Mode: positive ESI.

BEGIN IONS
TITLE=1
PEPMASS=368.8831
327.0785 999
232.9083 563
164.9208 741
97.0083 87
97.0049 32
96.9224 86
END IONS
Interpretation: Likely inorganic or metal-containing ion. Estimated probability 0.80. The spectrum may be mixed. RT 8.3 min. Collision energy 27.5.

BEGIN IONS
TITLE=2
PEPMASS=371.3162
332.6997 42
329.0852 68
301.8909 40
285.0100 158
231.1595 71 C12H23O4+
220.8402 39
207.1232 52
189.1127 77 C9H17O4+
189.0567 39
171.1017 225 C9H15O3+
164.9212 43
147.0656 957 C6H11O4+
129.0550 999 C6H9O3+
111.0446 414 C6H7O2+
101.0603 488 C5H9O2+
98.9195 65
97.0069 190
91.0580 166
82.9456 45
73.0475 76
71.0864 331 C5H11+
57.0707 172 C4H9+ from *CCCC
END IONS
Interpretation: [M+H]+ of C22H42O4, probably Di(2-ethylhexyl) adipate, CCCCC(CC)COC(=O)CCCCC(=O)OCC(CC)CCCC. Class: Fatty Acyls. Estimated probability 0.87. RT 8.2 min. Collision energy 27.5.
Possible structures for C22H42O4 [M+H]+ (probability): Di(2-ethylhexyl) adipate, CCCCC(CC)COC(=O)CCCCC(=O)OCC(CC)CCCC (87%); something else (13%)

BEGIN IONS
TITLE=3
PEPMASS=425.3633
365.1937 202
357.1471 100
288.9228 82
269.8316 74
220.9347 267
215.1279 194 C11H19O4+
197.1176 193 C11H17O3+
164.9210 149
155.0704 822 C8H11O3+
142.9134 68
133.0863 98
127.0759 345 C7H11O2+
109.0652 198 C7H9O+
97.0064 184
90.9772 285
90.0636 75
89.0603 199
85.1019 548 C6H13+ from *CCCC(C)C
81.0705 135 C6H9+
71.0863 999 C5H11+ from *CCC(C)C
60.9593 71
57.0708 489 C4H9+ from *CC(C)C
END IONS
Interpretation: [M+H]+ of C26H48O4, probably DINCH, CC(C)CCCCCCOC(=O)C1CCCCC1C(=O)OCCCCCCC(C)C. Class: Fatty Acyls. Estimated probability 0.80. RT 8.2 min. Collision energy 27.5.
Possible structures for C26H48O4 [M+H]+ (probability): DINCH, CC(C)CCCCCCOC(=O)C1CCCCC1C(=O)OCCCCCCC(C)C (80%); something else (20%)

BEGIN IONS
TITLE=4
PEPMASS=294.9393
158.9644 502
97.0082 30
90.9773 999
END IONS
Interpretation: Likely inorganic or metal-containing ion. Estimated probability 0.80. RT 8.2 min. Collision energy 27.5.

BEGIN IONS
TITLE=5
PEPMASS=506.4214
376.8532 253
232.9082 251
206.8739 206
177.9405 231
164.9203 267
157.0484 210
149.0235 279 C8H5O3+
98.9195 197
97.0068 681
90.9773 521
85.1019 995 C6H13+
71.0863 846 C5H11+
61.0650 180 C3H9O+
57.0707 999 C4H9+
END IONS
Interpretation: Tentative composition C31H56NO4+. Estimated probability 0.55. RT 8.1 min. Collision energy 27.5.

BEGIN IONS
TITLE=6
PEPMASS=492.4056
420.4012 115
306.8516 112
288.9227 270
257.1698 106
239.0886 111
220.9354 262
218.2138 93
149.0237 361 C8H5O3+
120.8661 105
102.1283 999
97.0067 226
90.9774 236
89.0603 165
87.8818 87
87.0447 104 C4H7O2+
85.1018 390 C6H13+
79.1074 79
71.0864 282 C5H11+
57.0707 187 C4H9+
52.0420 103
END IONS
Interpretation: Tentative composition C30H54NO4+. Estimated probability 0.60. RT 8.3 min. Collision energy 27.5.

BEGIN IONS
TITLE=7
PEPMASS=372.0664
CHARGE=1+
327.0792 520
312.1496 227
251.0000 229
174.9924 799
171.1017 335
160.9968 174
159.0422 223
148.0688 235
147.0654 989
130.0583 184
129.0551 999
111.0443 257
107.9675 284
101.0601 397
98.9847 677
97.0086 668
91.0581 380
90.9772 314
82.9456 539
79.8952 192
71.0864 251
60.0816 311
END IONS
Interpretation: Small ions: 171.1017 C9H15O3+, 147.0654 C6H11O4+, 129.0551 C6H9O3+, 111.0443 C6H7O2+, 101.0601 C5H9O2+. Formula: undetermined. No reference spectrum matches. The spectrum may be mixed. RT 8.3 min. Collision energy 27.5.

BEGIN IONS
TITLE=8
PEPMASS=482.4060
441.2969 81
428.7154 54
425.7129 54
375.9385 50
306.8520 68
283.1757 367 C12H27O7+
239.1492 74 C10H23O6+
224.2384 45 C15H30N+
195.9951 45
195.1231 90 C8H19O5+
194.1758 54
177.1125 246
149.1176 92 C7H17O3+
133.0863 999
107.0708 69 C4H11O3+
97.0087 94
97.0059 89
95.0627 44
90.9774 135
89.0604 960
82.9455 48
52.9715 43
END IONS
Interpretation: C25H56NO7+; most likely C25H52O7 as [M+NH4]+. No structure assigned. Class: Organooxygen compounds. Estimated probability 0.89. RT 8.2 min. Collision energy 27.5.
Possible structures for C25H52O7 [M+NH4]+ (probability): CCCCCCCCCCCCCOCCOCCOCCOCCOCCOCCO (27%); CCCCCCCCCCCC(C)OCCOCCOCCOCCOCCOCCO (in silico) (8%); something else (65%)

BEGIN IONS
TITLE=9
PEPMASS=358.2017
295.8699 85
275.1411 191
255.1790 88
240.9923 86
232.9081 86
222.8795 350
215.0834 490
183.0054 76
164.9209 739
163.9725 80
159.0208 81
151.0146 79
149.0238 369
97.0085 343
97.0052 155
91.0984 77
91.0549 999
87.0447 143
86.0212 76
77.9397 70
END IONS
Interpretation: Tentative composition C21H28NO4+. This spectrum alone may not be enough to confirm it. Some main peaks are unassigned, so the spectrum may be mixed. RT 8.1 min. Collision energy 27.5.

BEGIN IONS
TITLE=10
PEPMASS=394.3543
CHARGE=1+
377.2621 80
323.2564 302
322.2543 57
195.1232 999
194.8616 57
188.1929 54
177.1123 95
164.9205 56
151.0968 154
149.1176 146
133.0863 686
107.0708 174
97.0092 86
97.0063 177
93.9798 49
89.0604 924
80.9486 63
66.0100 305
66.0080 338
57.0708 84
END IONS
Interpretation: Small ions: 151.0968 C6H15O4+, 149.1176 C7H17O3+, 133.0863 C6H13O3+, 107.0708 C4H11O3+, 89.0604 C4H9O2+. Commonly read as 133.0863 (polyethylene glycol unit), 89.0604 (polyethylene glycol unit), though other structures fit. Formula: undetermined. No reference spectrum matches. RT 8.2 min. Collision energy 27.5.

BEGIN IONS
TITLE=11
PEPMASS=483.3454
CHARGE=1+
483.3452 999 C29H48NaO4+ (precursor)
469.6505 29
457.9216 27
414.7480 27
343.1885 55 C19H28NaO4+
329.1727 74 C18H26NaO4+
319.7317 26
291.9287 28
197.9738 28
178.1162 34
134.0896 49
133.0863 131
97.0087 52
97.0061 55
89.0604 140
63.0401 27
END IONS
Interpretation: Tentative composition C29H48NaO4+. This scan alone may not settle the call. Estimated probability 0.70. RT 8.2 min. Collision energy 27.5.
Possible structures for C29H48O4 [M+Na]+ (probability): CCCCCCCCCCCOC(=O)c1ccc(C(=O)OCCCCCCCCCC)cc1 (in silico) (8%); 1-O-decyl 2-O-undecyl benzene-1,2-dicarboxylate, CCCCCCCCCCCOC(=O)c1ccccc1C(=O)OCCCCCCCCCC (3%); something else (89%)

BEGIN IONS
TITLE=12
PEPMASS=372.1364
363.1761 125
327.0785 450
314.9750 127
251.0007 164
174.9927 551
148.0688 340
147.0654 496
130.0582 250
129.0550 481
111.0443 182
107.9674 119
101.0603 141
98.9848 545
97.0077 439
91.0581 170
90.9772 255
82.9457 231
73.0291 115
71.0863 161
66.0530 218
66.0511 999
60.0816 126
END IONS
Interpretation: Neutral losses: C2H7N to 327.0785. Small ions: 147.0654 C6H11O4+, 129.0550 C6H9O3+, 111.0443 C6H7O2+, 101.0603 C5H9O2+. Formula: undetermined. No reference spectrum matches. The spectrum may be mixed. RT 8.2 min. Collision energy 27.5.

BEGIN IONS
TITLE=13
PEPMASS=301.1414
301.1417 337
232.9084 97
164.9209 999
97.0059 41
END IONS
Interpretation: Composition C16H22NaO4+; not identified further. Another ion of the same compound would help confirm this. Some main peaks are unassigned, so the spectrum may be mixed. RT 8.3 min. Collision energy 27.5.

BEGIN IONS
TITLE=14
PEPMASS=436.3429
300.8957 65
232.9083 451
209.0812 236 C11H13O4+
191.0707 163 C11H11O3+
167.0343 284 C8H7O4+
164.9209 271
149.0237 999 C8H5O3+
113.1332 40 C8H17+
97.0066 40
96.9224 50
71.0864 323 C5H11+
57.0708 209 C4H9+
END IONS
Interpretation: Tentatively Diisononyl phthalate, CC(C)CCCCCCOC(=O)c1ccccc1C(=O)OCCCCCCC(C)C or a related isomer (C26H42O4, [M+NH4]+). Class: Benzene and substituted derivatives. Estimated probability 0.68. RT 8.2 min. Collision energy 27.5.
Possible structures for C26H42O4 [M+NH4]+ (probability): Diisononyl phthalate, CC(C)CCCCCCOC(=O)c1ccccc1C(=O)OCCCCCCC(C)C (27%); 3-O-pentadecyl 1-O-propyl benzene-1,3-dicarboxylate, CCCCCCCCCCCCCCCOC(=O)c1cccc(C(=O)OCCC)c1 (3%); Dinonyl phthalate, CCCCCCCCCOC(=O)c1ccccc1C(=O)OCCCCCCCCC (3%); Octyl decyl phthalate, CCCCCCCCCCOC(=O)c1ccccc1C(=O)OCCCCCCCC (3%); something else (64%)

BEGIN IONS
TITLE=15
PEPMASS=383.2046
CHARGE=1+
383.2047 999 C18H32NaO7+ (precursor)
354.2336 23
329.8854 24
327.1422 116 C14H24NaO7+
315.1083 23
281.1370 52 C13H22NaO5+
267.1207 70 C12H20NaO5+
190.1059 20
172.8085 23
164.9209 59
147.1497 20
146.0375 29 C9H6O2+•
97.0068 85
66.0094 276 C4H2O+•
END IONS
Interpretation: [M+Na]+ of C18H32O7; best candidate, uncertain: Tributyl citrate, CCCCOC(=O)CC(O)(CC(=O)OCCCC)C(=O)OCCCC. Class: Carboxylic acids and derivatives. This scan alone may not settle the call. Estimated probability 0.63. RT 8.3 min. Collision energy 27.5.
Possible structures for C18H32O7 [M+Na]+ (probability): Tributyl citrate, CCCCOC(=O)CC(O)(CC(=O)OCCCC)C(=O)OCCCC (63%); tris(2-methylpropyl) 2-hydroxypropane-1,2,3-tricarboxylate, CC(C)COC(=O)CC(O)(CC(=O)OCC(C)C)C(=O)OCC(C)C (14%); CCCCOC(=O)CC(O)(C(=O)O)C(CCCC)C(=O)OCCCC (3%); something else (20%)

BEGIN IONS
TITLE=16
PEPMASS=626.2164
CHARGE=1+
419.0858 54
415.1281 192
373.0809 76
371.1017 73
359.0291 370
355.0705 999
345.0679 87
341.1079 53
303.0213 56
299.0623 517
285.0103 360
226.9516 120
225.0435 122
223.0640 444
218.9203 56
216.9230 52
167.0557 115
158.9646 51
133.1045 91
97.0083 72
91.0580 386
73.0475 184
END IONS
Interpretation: Likely siloxane background ion. Estimated probability 0.95. RT 8.3 min. Collision energy 27.5.

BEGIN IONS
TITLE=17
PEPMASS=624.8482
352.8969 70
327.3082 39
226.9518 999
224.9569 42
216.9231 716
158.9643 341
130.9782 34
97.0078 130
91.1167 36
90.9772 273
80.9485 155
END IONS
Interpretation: Likely inorganic or metal-containing ion. Estimated probability 0.80. RT 8.2 min. Collision energy 27.5.

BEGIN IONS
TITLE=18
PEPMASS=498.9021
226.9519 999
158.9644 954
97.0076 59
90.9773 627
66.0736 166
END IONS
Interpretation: Reads as salt cluster ion (C7H3O10F6Na6+). Estimated probability 0.96. RT 8.3 min. Collision energy 27.5.

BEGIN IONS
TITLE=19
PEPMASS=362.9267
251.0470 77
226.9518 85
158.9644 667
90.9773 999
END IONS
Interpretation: Reads as salt cluster ion (C5H5O10Na6+). Estimated probability 0.94. RT 8.2 min. Collision energy 27.5.

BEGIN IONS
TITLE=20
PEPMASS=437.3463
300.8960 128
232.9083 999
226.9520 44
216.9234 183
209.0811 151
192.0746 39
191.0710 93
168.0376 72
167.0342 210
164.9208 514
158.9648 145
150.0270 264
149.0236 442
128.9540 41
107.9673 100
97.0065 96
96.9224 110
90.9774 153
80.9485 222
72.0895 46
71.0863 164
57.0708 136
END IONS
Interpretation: Composition C26H46NO4+; not identified further. What was isolated is the M+1 isotope of that ion. RT 8.2 min. Collision energy 27.5.

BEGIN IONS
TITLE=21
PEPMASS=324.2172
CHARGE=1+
297.3253 72
221.1638 85
209.0815 214 C11H13O4+
191.0707 182
149.0237 999 C8H5O3+
120.0034 80
118.0584 77
101.1313 71
101.0968 76 C6H13O+
101.0603 163 C5H9O2+
97.0091 164
97.0060 178
89.0605 98
66.0538 750
59.0500 100 C3H7O+
57.0708 218 C4H9+
END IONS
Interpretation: Composition C18H30NO4+; not identified further. Class: Benzene and substituted derivatives. This scan alone may not settle the call. Estimated probability 0.94. RT 8.3 min. Collision energy 27.5.
Possible structures for C18H26O4 [M+NH4]+ (probability): 2-O-heptyl 1-O-propyl benzene-1,2-dicarboxylate, CCCCCCCOC(=O)c1ccccc1C(=O)OCCC (13%); CCCOC(=O)c1ccccc1C(=O)OC(C(C)C)C(C)C (5%); 4-O-heptyl 1-O-propyl benzene-1,4-dicarboxylate, CCCCCCCOC(=O)c1ccc(C(=O)OCCC)cc1 (4%); something else (78%)

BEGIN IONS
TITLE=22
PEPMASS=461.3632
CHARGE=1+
357.1682 57
282.7298 74
231.8300 59
209.0809 109 C11H13O4+
191.0703 117 C11H11O3+
149.0236 473 C8H5O3+
138.8800 54
99.1176 76 C7H15+
97.0089 130
97.0058 127
85.1019 999 C6H13+
71.0863 977 C5H11+
57.0708 770 C4H9+
56.0212 45
END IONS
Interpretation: Tentatively CC(C)CCCCCCCCOC(=O)c1ccccc1C(=O)OCCCCCCCC(C)C or a related isomer (C29H48O4, [M+H]+). Class: Benzene and substituted derivatives. Estimated probability 0.51. RT 8.2 min. Collision energy 27.5.
Possible structures for C29H48O4 [M+H]+ (probability): CC(C)CCCCCCCCOC(=O)c1ccccc1C(=O)OCCCCCCCC(C)C (16%); 1-O-decyl 2-O-undecyl benzene-1,2-dicarboxylate, CCCCCCCCCCCOC(=O)c1ccccc1C(=O)OCCCCCCCCCC (8%); CC(C)CCCCCCCCCCOC(=O)c1ccccc1C(=O)OCCCCCC(C)C (5%); 1-O-decyl 2-O-(9-methyldecyl) benzene-1,2-dicarboxylate, CCCCCCCCCCOC(=O)c1ccccc1C(=O)OCCCCCCCCC(C)C (4%); 2-O-(8-methylnonyl) 1-O-undecyl benzene-1,2-dicarboxylate, CCCCCCCCCCCOC(=O)c1ccccc1C(=O)OCCCCCCCC(C)C (3%); something else (64%)

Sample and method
Organism: Homo sapiens
Instrument: Thermo Q Exactive Orbitrap
Treatment: adipogenic differentiation cocktail
Material: Adipocyte spheroids
Extract: ACN phase
Strain: TERT-hWA
Method: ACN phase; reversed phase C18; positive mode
Time: day 6
Data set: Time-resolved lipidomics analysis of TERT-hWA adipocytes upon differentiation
